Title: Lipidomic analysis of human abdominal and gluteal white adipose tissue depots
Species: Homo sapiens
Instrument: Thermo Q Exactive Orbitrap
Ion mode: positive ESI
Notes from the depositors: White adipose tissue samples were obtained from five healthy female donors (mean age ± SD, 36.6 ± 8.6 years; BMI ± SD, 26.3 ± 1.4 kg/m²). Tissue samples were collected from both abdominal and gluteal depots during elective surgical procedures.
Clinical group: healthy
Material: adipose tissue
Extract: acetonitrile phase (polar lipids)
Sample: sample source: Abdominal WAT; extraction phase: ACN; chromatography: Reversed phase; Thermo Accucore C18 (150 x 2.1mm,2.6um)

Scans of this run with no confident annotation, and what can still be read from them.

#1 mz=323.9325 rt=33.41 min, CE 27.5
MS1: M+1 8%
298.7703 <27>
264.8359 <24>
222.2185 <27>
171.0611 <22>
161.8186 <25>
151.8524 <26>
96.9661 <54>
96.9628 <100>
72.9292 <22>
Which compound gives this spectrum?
Likely inorganic or metal-containing ion.

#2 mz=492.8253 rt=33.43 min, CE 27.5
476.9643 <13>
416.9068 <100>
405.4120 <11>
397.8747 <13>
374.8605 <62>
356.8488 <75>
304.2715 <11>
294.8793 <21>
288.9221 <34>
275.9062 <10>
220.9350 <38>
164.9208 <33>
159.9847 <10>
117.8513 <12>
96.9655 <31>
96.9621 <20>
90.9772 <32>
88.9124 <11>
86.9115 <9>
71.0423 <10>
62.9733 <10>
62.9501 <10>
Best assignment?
Likely inorganic or metal-containing ion.

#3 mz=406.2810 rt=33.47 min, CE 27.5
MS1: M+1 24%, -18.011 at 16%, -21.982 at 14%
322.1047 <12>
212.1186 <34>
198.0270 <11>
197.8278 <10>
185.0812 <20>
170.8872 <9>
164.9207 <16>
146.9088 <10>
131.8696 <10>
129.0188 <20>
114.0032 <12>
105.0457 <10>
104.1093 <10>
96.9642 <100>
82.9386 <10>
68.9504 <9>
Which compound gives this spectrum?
Ion formula C20H40NO7+; adduct and structure open. This scan alone may not settle the call. Some main peaks are unassigned, so the spectrum may be mixed.

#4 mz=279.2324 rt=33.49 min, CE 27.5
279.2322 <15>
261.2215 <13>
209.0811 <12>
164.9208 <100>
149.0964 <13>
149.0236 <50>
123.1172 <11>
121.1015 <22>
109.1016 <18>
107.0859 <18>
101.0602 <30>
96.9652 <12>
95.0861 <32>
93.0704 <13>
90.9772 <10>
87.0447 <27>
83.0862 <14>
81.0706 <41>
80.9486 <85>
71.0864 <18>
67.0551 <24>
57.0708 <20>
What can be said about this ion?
Best ion formula, uncertain: C18H31O2+. The spectrum may be mixed.
Assigned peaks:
  279.2322 C18H31O2+ (precursor)
  261.2215 C18H29O+ (H2O lost)
  149.0964 C10H13O+
  123.1172 C9H15+
  121.1015 C9H13+
  109.1016 C8H13+
  107.0859 C8H11+
  101.0602 C5H9O2+
  95.0861 C7H11+
  93.0704 C7H9+
  87.0447 C4H7O2+
  83.0862 C6H11+
  81.0706 C6H9+
  71.0864 C5H11+
  67.0551 C5H7+
  57.0708 C4H9+

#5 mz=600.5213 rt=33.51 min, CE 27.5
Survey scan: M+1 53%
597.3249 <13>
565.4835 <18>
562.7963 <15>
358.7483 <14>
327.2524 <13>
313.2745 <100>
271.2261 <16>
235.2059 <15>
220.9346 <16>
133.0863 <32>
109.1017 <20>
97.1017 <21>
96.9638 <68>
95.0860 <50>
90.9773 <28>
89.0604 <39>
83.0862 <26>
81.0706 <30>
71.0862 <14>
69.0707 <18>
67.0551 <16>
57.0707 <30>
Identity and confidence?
Best ion formula, uncertain: C35H70NO6+.
Assigned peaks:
  565.4835 C35H65O5+ (H2O + NH3 lost)
  313.2745 C19H37O3+
  235.2059 C16H27O+
  109.1017 C8H13+
  97.1017 C7H13+
  95.0860 C7H11+
  83.0862 C6H11+
  81.0706 C6H9+
  71.0862 C5H11+
  69.0707 C5H9+
  67.0551 C5H7+
  57.0707 C4H9+

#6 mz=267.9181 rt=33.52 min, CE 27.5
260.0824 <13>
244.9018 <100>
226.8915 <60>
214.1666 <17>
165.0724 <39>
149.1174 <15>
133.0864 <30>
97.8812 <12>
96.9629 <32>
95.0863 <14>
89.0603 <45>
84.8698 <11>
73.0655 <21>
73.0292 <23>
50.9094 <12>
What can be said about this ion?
No formula scored well. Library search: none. The spectrum may be mixed.

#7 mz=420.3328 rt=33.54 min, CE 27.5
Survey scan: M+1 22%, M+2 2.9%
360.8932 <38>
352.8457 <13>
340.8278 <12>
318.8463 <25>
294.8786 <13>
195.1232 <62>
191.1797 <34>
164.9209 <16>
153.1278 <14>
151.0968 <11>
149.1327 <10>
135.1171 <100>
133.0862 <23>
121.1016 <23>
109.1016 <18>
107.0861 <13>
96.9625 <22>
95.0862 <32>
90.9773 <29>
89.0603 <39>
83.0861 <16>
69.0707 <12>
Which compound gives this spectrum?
Ion C22H46NO6+, likely [M+NH4]+ of C22H42O6; structure open. This scan alone may not settle the call.
Assigned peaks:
  195.1232 C8H19O5+
  191.1797 C14H23+
  153.1278 C10H17O+
  151.0968 C6H15O4+
  149.1327 C11H17+
  135.1171 C10H15+
  121.1016 C9H13+
  109.1016 C8H13+
  107.0861 C8H11+
  95.0862 C7H11+
  83.0861 C6H11+
  69.0707 C5H9+

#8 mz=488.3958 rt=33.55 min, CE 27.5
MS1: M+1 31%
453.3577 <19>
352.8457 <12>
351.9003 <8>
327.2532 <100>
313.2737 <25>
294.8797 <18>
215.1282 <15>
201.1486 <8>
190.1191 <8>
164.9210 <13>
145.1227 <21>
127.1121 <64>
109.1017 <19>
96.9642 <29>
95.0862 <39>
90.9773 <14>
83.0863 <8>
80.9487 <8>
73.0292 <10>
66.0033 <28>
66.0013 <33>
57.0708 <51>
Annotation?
Ion formula C27H54NO6+; adduct and structure open.

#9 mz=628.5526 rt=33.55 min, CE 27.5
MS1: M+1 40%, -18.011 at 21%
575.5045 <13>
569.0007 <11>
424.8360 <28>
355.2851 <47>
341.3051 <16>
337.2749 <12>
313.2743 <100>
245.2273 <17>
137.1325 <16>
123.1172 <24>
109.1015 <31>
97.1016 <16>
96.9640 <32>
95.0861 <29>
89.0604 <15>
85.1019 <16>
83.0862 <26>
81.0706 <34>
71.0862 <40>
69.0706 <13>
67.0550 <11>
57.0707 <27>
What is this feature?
Best ion formula, uncertain: C37H74NO6+.
Assigned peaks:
  575.5045 C37H67O4+ (2 H2O + NH3 lost)
  355.2851 C21H39O4+
  337.2749 C21H37O3+
  313.2743 C19H37O3+
  245.2273 C18H29+
  137.1325 C10H17+
  123.1172 C9H15+
  109.1015 C8H13+
  97.1016 C7H13+
  95.0861 C7H11+
  85.1019 C6H13+
  83.0862 C6H11+
  81.0706 C6H9+
  71.0862 C5H11+
  69.0706 C5H9+
  67.0550 C5H7+
  57.0707 C4H9+

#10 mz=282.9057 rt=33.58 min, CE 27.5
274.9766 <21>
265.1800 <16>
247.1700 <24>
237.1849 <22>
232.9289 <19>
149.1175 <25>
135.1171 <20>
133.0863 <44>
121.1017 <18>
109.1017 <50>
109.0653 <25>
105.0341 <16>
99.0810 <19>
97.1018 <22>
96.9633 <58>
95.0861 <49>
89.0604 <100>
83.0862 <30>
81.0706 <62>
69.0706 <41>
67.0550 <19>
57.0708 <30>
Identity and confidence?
Fragments with one fitting formula: 81.0706 C6H9+, 69.0706 C5H9+, 67.0550 C5H7+. No formula scored well. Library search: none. The spectrum may be mixed.

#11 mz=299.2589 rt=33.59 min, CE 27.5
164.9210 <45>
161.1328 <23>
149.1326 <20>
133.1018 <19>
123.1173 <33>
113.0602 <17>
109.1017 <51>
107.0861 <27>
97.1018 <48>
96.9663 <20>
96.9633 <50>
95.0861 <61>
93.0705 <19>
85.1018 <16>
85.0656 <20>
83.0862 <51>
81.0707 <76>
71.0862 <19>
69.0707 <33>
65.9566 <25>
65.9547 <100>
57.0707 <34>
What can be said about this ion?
Ion C18H35O3+, likely [M+H]+ of C18H34O3; structure open. The spectrum may be mixed.
Assigned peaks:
  161.1328 C12H17+
  149.1326 C11H17+
  133.1018 C10H13+
  123.1173 C9H15+
  113.0602 C6H9O2+
  109.1017 C8H13+
  107.0861 C8H11+
  97.1018 C7H13+
  95.0861 C7H11+
  93.0705 C7H9+
  85.1018 C6H13+
  85.0656 C5H9O+
  83.0862 C6H11+
  81.0707 C6H9+
  71.0862 C5H11+
  69.0707 C5H9+
  57.0707 C4H9+

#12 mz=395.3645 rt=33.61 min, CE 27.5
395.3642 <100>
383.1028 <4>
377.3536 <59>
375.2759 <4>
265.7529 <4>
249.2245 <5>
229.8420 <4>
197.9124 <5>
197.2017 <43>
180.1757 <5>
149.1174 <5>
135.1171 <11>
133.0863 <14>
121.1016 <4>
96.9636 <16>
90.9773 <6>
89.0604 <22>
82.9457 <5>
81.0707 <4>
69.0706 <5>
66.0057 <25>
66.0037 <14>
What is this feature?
Best ion formula, uncertain: C24H47N2O2+. This scan alone may not settle the call. The spectrum may be mixed.
Assigned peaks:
  395.3642 C24H47N2O2+ (precursor)
  377.3536 C24H45N2O+ (H2O lost)
  197.2017 C12H25N2+
  180.1757 C12H22N+
  135.1171 C10H15+
  121.1016 C9H13+
  81.0707 C6H9+
  69.0706 C5H9+

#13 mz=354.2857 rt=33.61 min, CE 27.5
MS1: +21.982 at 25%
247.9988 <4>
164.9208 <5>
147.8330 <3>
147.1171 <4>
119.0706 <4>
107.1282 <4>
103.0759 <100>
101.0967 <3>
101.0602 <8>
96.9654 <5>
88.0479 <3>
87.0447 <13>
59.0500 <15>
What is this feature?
Ion C17H40NO6+, likely [M+NH4]+ of C17H36O6; structure open. Class: Organooxygen compounds. This scan alone may not settle the call.
Assigned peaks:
  103.0759 C5H11O2+
  101.0602 C5H9O2+
  87.0447 C4H7O2+
  59.0500 C3H7O+
Possible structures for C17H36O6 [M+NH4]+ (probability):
  CCCCOCCOCCOCOCCOCCOCCCC: 0.38
  not listed: 0.62

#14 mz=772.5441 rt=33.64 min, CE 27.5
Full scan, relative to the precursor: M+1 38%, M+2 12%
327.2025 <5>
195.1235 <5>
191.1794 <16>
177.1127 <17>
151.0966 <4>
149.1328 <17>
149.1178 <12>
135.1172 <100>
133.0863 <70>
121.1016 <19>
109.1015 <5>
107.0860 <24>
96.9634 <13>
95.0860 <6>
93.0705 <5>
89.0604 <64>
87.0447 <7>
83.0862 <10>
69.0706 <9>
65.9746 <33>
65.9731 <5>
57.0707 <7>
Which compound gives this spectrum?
Best ion formula, uncertain: C38H78NO14+. The call may need more than this one scan.
Assigned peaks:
  327.2025 C14H31O8+
  195.1235 C8H19O5+
  191.1794 C14H23+
  177.1127 C8H17O4+
  151.0966 C6H15O4+
  149.1328 C11H17+
  149.1178 C7H17O3+
  135.1172 C10H15+
  133.0863 C6H13O3+
  121.1016 C9H13+
  109.1015 C8H13+
  107.0860 C8H11+
  95.0860 C7H11+
  93.0705 C7H9+
  89.0604 C4H9O2+
  87.0447 C4H7O2+
  83.0862 C6H11+
  69.0706 C5H9+
  57.0707 C4H9+

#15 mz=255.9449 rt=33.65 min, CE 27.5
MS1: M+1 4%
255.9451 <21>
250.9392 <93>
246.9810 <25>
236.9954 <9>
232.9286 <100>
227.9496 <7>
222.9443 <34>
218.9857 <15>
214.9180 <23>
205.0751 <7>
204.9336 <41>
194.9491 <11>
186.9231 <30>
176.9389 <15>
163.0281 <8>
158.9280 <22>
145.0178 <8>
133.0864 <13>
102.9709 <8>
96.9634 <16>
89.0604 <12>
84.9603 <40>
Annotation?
Likely inorganic or metal-containing ion.

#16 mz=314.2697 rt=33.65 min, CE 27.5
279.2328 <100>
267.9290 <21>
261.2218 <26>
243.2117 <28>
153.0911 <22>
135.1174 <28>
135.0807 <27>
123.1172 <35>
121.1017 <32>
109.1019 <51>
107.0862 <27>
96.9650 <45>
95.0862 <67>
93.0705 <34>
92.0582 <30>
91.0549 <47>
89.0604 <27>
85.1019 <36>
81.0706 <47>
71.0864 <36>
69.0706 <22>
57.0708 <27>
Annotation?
Ion C18H36NO3+, likely [M+NH4]+ of C18H32O3; structure open. The spectrum may be mixed.
Assigned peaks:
  279.2328 C18H31O2+ (H2O + NH3 lost)
  261.2218 C18H29O+ (2 H2O + NH3 lost)
  243.2117 C18H27+ (H9NO3 lost)
  153.0911 C9H13O2+
  135.1174 C10H15+
  135.0807 C9H11O+
  123.1172 C9H15+
  121.1017 C9H13+
  109.1019 C8H13+
  107.0862 C8H11+
  95.0862 C7H11+
  93.0705 C7H9+
  91.0549 C7H7+
  85.1019 C6H13+
  81.0706 C6H9+
  71.0864 C5H11+
  69.0706 C5H9+
  57.0708 C4H9+

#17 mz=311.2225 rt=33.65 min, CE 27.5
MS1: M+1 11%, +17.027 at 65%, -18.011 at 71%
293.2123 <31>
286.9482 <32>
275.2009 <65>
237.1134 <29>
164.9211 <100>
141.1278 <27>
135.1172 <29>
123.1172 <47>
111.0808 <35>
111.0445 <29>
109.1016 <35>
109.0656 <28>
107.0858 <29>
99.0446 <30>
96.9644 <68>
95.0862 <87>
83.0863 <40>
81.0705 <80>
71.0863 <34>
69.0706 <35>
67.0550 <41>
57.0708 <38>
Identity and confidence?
Ion formula C18H31O4+; adduct and structure open.
Assigned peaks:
  293.2123 C18H29O3+ (H2O lost)
  275.2009 C18H27O2+ (2 H2O lost)
  141.1278 C9H17O+
  135.1172 C10H15+
  123.1172 C9H15+
  111.0808 C7H11O+
  111.0445 C6H7O2+
  109.1016 C8H13+
  109.0656 C7H9O+
  107.0858 C8H11+
  99.0446 C5H7O2+
  95.0862 C7H11+
  83.0863 C6H11+
  81.0705 C6H9+
  71.0863 C5H11+
  69.0706 C5H9+
  67.0550 C5H7+
  57.0708 C4H9+

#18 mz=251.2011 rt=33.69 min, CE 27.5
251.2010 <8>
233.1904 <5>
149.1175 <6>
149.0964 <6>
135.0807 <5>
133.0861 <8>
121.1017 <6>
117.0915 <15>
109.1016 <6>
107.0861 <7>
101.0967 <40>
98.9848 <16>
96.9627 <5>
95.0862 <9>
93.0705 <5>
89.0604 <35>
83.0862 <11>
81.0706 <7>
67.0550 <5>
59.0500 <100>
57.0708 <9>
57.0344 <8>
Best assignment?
Ion C16H27O2+, likely [M+H]+ of C16H26O2; structure open. The spectrum may be mixed.
Assigned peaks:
  251.2010 C16H27O2+ (precursor)
  233.1904 C16H25O+ (H2O lost)
  149.0964 C10H13O+
  135.0807 C9H11O+
  121.1017 C9H13+
  117.0915 C6H13O2+
  109.1016 C8H13+
  107.0861 C8H11+
  101.0967 C6H13O+
  95.0862 C7H11+
  93.0705 C7H9+
  83.0862 C6H11+
  81.0706 C6H9+
  67.0550 C5H7+
  59.0500 C3H7O+
  57.0708 C4H9+
  57.0344 C3H5O+

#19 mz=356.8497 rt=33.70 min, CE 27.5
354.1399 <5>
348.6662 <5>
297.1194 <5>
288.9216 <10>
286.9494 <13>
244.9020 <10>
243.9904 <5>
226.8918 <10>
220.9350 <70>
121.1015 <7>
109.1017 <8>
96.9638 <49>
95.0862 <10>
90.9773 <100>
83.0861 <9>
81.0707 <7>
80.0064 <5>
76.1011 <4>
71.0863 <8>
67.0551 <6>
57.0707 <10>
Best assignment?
Likely inorganic or metal-containing ion. The spectrum may be mixed.

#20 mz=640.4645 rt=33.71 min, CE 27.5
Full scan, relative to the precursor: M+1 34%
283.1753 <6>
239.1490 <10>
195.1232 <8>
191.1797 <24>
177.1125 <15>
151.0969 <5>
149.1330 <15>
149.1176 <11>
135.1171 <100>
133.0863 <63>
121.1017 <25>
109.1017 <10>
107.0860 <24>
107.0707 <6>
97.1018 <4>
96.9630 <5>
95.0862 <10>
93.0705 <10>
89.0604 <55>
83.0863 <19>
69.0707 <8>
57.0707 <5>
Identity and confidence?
Best ion formula, uncertain: C32H66NO11+. The call may need more than this one scan.
Assigned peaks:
  239.1490 C10H23O6+
  195.1232 C8H19O5+
  191.1797 C14H23+
  177.1125 C8H17O4+
  151.0969 C6H15O4+
  149.1330 C11H17+
  149.1176 C7H17O3+
  135.1171 C10H15+
  133.0863 C6H13O3+
  121.1017 C9H13+
  109.1017 C8H13+
  107.0860 C8H11+
  107.0707 C4H11O3+
  97.1018 C7H13+
  95.0862 C7H11+
  93.0705 C7H9+
  89.0604 C4H9O2+
  83.0863 C6H11+
  69.0707 C5H9+
  57.0707 C4H9+

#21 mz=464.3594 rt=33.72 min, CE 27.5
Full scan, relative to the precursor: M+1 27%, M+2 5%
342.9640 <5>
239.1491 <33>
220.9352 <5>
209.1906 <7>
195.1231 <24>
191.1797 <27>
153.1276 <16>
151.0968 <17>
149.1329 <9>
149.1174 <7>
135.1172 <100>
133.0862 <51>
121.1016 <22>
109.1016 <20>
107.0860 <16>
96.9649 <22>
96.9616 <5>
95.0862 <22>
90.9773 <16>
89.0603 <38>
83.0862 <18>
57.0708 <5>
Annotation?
Ranked ion formulas (unconfirmed): C24H50NO7+, score 0.84. Top candidate: [M+NH4]+ of C24H46O7. If C24H50NO7+: peaks explained: 239.1491 C10H23O6+, 209.1906 C14H25O+, 195.1231 C8H19O5+, 191.1797 C14H23+, 153.1276 C10H17O+, 151.0968 C6H15O4+, 149.1329 C11H17+, 149.1174 C7H17O3+, 135.1172 C10H15+, 121.1016 C9H13+, 109.1016 C8H13+, 107.0860 C8H11+, 95.0862 C7H11+, 83.0862 C6H11+, 57.0708 C4H9+. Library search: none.

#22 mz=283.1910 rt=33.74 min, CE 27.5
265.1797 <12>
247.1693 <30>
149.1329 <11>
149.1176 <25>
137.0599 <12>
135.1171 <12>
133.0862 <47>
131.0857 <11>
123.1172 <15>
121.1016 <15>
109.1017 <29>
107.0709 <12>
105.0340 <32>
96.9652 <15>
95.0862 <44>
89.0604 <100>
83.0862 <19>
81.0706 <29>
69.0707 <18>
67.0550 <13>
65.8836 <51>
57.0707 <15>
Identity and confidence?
Ion C16H27O4+, likely [M+H]+ of C16H26O4; structure open. The spectrum may be mixed.
Assigned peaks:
  149.1329 C11H17+
  149.1176 C7H17O3+
  137.0599 C8H9O2+
  135.1171 C10H15+
  131.0857 C10H11+
  123.1172 C9H15+
  121.1016 C9H13+
  109.1017 C8H13+
  107.0709 C4H11O3+
  105.0340 C7H5O+
  95.0862 C7H11+
  83.0862 C6H11+
  81.0706 C6H9+
  69.0707 C5H9+
  67.0550 C5H7+
  57.0707 C4H9+
